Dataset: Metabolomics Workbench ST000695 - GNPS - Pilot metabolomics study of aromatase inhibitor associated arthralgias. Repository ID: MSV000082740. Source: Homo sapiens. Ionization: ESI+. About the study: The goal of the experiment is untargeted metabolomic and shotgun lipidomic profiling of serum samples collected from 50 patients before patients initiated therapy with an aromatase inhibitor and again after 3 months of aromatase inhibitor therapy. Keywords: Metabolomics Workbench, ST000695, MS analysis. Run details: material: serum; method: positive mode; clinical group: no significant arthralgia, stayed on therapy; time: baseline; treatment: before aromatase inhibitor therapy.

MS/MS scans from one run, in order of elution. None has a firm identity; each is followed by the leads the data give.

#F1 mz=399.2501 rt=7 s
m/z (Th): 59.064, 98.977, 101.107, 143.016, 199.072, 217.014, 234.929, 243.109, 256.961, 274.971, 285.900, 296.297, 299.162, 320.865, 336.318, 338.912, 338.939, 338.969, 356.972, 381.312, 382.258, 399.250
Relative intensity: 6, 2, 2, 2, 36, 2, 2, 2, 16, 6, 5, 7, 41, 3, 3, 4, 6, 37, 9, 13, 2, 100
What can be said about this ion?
[M+H]+ of C18H39O7P: Tri(butoxyethyl)phosphate, CCCCOCCOP(=O)(OCCOCCCC)OCCOCCCC, or an isomer much like it.

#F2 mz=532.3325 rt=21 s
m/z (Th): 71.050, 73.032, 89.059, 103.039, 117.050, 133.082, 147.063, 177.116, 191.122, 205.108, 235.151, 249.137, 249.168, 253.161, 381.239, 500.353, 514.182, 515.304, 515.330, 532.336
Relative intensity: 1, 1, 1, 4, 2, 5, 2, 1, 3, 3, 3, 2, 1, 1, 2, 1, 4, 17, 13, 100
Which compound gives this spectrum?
Small ions: 103.039 C4H7O3+, 89.059 C4H9O2+. No confident formula. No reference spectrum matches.

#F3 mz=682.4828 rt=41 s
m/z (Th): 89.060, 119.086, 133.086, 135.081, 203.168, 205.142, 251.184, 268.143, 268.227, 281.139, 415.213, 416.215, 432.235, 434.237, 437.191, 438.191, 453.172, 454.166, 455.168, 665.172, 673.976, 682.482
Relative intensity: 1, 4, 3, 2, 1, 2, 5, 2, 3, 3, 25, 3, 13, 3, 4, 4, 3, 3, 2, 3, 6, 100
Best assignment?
Small ions: 135.081 C9H11O+, 119.086 C9H11+, 89.060 C4H9O2+. No confident formula. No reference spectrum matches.

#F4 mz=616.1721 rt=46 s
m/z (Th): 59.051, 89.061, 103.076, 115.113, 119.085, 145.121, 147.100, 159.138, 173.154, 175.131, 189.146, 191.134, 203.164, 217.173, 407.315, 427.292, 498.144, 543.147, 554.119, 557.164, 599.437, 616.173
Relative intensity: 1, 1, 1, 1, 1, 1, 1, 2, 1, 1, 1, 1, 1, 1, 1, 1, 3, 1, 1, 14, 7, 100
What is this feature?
Small ions: 115.113 C7H15O+, 89.061 C4H9O2+. No confident formula. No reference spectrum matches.

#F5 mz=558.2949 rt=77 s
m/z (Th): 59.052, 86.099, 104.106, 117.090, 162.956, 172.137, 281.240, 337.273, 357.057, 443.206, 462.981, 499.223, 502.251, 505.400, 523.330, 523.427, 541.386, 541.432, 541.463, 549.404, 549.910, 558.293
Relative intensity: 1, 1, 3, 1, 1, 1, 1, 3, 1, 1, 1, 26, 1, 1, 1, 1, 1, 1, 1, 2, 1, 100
assignment: -, -, C5H14NO+, -, C2H5KO4P+, -, -, C21H37O3+, -, -, -, C23H41KO7P+, -, -, -, -, -, -, -, -, -, precursor
What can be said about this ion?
A weak lead: LPC 18:2, C26H50NO7P, [M+K]+. Another ion of the same compound would help confirm this. Confidence 0.52.

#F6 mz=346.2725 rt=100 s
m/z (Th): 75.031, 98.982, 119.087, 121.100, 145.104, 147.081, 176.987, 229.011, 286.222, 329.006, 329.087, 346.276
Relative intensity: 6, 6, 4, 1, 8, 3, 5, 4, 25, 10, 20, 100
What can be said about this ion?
Best ion formula, uncertain: C22H36NO2+.

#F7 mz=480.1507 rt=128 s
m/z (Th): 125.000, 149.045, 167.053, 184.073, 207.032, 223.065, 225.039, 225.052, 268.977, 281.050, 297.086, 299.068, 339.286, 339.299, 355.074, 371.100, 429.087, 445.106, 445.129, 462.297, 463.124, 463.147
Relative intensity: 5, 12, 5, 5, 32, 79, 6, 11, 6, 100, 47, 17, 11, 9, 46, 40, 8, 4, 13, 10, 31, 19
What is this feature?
Reads as siloxane background ion. Confidence 0.95.

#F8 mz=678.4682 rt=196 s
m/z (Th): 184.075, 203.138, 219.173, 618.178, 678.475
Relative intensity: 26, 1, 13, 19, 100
assignment: C5H15NO4P+, -, C15H23O+, -, precursor
Which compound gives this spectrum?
Best ion formula, uncertain: C35H69NO9P+. Confidence 0.56.

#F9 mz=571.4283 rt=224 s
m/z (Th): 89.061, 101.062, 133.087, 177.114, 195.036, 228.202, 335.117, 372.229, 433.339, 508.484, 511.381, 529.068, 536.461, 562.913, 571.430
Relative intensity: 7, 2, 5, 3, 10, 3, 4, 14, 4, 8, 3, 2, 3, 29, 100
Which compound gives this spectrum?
Small ions: 133.087 C6H13O3+, 89.061 C4H9O2+. No confident formula. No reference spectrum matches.

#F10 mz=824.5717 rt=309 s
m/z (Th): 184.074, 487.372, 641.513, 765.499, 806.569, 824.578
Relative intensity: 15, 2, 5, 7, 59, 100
assignment: C5H15NO4P+, -, -, -, C46H81NO8P+, precursor
Which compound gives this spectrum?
A weak lead: PC 38:5;O, C46H82NO9P, [M+H]+. Confidence 0.58.

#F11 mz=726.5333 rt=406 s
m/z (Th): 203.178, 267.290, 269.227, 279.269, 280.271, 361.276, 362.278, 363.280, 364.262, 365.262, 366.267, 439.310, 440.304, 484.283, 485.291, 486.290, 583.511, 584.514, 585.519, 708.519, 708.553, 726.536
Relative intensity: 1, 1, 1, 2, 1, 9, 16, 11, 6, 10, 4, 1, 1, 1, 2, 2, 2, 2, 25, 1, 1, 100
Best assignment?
Probably PE O-36:5, C41H74NO7P, as [M+H]+. The selected precursor is its M+2 isotope peak. Confidence 0.72.

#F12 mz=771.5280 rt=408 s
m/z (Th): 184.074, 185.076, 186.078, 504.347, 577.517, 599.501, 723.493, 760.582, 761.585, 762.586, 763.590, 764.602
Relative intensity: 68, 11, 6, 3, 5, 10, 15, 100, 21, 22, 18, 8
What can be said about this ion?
Best ion formula, uncertain: C41H76N2O9P+.

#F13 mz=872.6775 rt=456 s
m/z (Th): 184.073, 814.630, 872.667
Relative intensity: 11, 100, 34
assignment: C5H15NO4P+, C46H89NO8P+, precursor
Annotation?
Best ion formula, uncertain: C49H95NO9P+. Another ion of the same compound would help confirm this. Confidence 0.60.

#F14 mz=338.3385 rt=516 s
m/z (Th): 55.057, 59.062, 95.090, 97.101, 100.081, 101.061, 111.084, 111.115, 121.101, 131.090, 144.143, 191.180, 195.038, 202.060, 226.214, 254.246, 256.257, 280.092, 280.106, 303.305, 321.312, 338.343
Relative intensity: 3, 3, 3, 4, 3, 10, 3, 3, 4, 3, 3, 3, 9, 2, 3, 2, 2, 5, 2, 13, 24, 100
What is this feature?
Composition C22H44NO+; not identified further. This scan alone may not settle the call.

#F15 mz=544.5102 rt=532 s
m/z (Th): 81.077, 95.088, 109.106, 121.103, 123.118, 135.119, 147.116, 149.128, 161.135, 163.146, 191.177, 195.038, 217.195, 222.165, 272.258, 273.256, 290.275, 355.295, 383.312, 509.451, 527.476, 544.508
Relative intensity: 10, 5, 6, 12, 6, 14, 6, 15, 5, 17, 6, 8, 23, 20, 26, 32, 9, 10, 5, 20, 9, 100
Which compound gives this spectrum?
Small ions: 149.128 C6H17N2O2+, 123.118 C9H15+. Candidate ion formulas, none certain: C36H66NO2+, score 0.19. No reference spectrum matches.
